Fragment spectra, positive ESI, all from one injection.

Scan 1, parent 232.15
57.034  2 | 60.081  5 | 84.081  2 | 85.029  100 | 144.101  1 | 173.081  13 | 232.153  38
No annotation. Retention time: 7.2 min.

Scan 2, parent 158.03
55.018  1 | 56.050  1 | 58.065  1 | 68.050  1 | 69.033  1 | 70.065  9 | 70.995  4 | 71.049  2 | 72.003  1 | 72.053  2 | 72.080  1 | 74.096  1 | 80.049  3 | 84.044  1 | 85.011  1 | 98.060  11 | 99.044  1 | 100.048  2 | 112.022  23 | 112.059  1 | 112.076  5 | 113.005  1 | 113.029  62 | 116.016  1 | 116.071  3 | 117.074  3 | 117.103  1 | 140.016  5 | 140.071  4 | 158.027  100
Unknown. Retention time: 7.2 min.

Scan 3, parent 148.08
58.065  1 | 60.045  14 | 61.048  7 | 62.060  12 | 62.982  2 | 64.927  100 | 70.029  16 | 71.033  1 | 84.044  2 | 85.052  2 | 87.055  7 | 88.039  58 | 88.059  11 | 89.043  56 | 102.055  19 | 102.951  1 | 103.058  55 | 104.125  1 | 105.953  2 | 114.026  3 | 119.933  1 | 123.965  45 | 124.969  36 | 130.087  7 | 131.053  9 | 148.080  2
Tentative composition C5H11N2O3+. What was isolated is the M+1 isotope of that ion. Retention time: 7.2 min.

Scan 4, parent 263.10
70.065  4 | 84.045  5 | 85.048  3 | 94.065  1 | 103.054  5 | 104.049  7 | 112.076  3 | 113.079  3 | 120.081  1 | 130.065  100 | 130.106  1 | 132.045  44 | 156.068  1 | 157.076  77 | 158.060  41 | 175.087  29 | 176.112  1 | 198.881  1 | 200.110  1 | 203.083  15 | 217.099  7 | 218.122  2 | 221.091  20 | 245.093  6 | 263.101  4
Low-mass fragments fit 104.049 C7H6N+. Retention time: 7.2 min.

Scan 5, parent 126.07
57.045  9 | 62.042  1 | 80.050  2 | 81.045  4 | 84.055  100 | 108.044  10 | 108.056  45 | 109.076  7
Unknown. Retention time: 7.2 min.

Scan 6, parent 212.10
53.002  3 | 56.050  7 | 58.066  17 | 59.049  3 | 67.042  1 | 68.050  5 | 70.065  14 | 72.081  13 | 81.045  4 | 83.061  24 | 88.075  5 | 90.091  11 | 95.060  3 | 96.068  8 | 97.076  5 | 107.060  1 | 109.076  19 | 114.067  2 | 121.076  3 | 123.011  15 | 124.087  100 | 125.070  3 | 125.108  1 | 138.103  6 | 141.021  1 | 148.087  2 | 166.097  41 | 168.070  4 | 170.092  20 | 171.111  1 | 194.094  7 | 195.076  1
Low-mass fragments fit 170.092 C7H12N3O2+, 97.076 C5H9N2+, 90.091 C4H12NO+, 83.061 C4H7N2+, 72.081 C4H10N+, 70.065 C4H8N+, 68.050 C4H6N+, 58.066 C3H8N+, 56.050 C3H6N+. Retention time: 7.2 min.

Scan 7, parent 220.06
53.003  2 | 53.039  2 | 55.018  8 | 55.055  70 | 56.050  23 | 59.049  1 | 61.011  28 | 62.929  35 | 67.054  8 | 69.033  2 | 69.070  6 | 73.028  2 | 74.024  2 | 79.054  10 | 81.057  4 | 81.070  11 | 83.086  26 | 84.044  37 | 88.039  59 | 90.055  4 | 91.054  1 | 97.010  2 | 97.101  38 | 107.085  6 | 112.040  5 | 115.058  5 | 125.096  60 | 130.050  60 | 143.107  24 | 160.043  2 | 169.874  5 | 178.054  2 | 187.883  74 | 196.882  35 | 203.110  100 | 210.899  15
Low-mass fragments fit 130.050 C5H8NO3+, 112.040 C5H6NO2+, 88.039 C3H6NO2+, 84.044 C4H6NO+, 79.054 C6H7+, 69.070 C5H9+, 67.054 C5H7+, 56.050 C3H6N+, 55.055 C4H7+, 55.018 C3H3O+. Retention time: 7.2 min.

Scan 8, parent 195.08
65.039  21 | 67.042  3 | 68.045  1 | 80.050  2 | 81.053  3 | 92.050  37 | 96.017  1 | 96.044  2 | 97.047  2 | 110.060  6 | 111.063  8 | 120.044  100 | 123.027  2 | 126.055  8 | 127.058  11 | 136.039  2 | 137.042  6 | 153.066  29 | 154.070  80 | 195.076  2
Low-mass fragments fit 65.039 C5H5+. Retention time: 7.2 min.

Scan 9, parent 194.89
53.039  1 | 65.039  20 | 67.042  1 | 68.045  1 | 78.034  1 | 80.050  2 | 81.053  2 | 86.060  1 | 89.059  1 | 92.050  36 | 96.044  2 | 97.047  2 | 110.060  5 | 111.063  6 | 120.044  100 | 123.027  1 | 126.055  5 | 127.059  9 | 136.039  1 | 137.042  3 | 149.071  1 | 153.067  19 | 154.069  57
Unknown. Retention time: 7.2 min.

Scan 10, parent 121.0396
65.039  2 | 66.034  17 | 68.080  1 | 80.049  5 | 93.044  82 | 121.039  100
Low-mass fragments fit 93.044 C5H5N2+, 66.034 C4H4N+. Retention time: 7.2 min.

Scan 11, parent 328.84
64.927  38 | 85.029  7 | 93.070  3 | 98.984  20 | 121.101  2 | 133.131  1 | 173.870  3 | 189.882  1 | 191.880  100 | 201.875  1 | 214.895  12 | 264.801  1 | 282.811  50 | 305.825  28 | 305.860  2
Reads as inorganic or metal-containing ion. Retention time: 7.3 min.

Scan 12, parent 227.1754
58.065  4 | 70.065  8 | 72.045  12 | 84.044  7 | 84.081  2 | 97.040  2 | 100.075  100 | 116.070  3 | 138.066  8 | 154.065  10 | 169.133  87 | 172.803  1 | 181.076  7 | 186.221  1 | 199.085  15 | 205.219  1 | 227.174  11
Low-mass fragments fit 100.075 C5H10NO+, 84.044 C4H6NO+, 72.045 C3H6NO+, 70.065 C4H8N+. Retention time: 7.3 min.

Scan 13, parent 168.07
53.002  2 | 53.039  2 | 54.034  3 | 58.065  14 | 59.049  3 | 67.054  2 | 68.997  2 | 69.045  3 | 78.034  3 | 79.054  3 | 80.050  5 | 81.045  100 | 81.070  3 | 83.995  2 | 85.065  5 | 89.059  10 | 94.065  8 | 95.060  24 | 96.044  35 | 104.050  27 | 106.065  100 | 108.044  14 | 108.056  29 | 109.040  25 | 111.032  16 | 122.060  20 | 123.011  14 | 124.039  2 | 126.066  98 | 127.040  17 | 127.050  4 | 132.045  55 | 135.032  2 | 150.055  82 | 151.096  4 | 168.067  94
Low-mass fragments fit 106.065 C7H8N+, 95.060 C5H7N2+, 94.065 C6H8N+, 89.059 C4H9O2+, 58.065 C3H8N+. Retention time: 7.3 min.

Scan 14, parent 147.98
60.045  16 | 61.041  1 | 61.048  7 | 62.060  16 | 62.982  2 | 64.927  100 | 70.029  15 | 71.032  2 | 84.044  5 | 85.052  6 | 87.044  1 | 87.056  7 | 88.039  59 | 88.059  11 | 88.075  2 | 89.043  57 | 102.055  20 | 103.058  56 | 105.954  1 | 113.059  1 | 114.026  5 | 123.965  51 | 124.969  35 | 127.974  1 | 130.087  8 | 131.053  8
Reads as inorganic or metal-containing ion. A better scan would help confirm this. Retention time: 7.3 min.

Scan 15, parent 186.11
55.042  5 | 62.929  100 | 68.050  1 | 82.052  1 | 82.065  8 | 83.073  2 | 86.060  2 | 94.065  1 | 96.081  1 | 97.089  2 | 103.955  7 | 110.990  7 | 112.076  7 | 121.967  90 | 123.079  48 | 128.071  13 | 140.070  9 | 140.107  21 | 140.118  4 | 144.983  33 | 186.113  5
Low-mass fragments fit 140.070 C7H10NO2+, 128.071 C6H10NO2+, 112.076 C6H10NO+. Retention time: 7.3 min.

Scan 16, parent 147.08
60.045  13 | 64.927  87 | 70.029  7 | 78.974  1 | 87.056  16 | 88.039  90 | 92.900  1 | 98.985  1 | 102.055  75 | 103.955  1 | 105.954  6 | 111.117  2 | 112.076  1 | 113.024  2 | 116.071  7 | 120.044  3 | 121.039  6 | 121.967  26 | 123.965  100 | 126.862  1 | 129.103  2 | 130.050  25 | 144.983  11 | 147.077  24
No annotation. Retention time: 7.3 min.

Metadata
Species: Homo sapiens
Acquired on: Q Exactive
Clinical group: resistant hypertension patients
Smoking: NonSmoker
Extract: chloroform/methanol/water (1:3:1)
Method: pHILIC, Q Exactive, positive mode MS/MS
Material: urine
Project: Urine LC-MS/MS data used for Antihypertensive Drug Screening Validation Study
